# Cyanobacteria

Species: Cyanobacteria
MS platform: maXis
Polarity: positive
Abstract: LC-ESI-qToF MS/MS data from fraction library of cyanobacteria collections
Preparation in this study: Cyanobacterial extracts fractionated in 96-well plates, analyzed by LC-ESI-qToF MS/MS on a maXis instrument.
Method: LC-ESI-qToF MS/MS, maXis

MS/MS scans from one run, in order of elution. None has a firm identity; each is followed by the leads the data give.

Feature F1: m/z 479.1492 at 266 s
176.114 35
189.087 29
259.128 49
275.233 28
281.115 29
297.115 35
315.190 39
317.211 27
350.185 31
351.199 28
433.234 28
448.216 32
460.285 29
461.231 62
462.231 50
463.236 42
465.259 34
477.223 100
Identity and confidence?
Ion formula probably C28H24NaO6+. This ion alone may not settle the call.

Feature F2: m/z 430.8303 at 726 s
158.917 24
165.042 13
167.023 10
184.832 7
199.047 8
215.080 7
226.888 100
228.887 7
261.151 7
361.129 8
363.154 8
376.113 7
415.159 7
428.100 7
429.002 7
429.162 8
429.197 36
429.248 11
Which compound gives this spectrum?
Reads as inorganic or metal-containing ion. A better scan would help confirm this.

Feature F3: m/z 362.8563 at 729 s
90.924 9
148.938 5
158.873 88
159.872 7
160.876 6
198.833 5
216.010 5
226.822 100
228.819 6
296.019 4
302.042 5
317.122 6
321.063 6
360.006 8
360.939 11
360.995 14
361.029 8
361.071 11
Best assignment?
Reads as inorganic or metal-containing ion. A better scan would help confirm this.
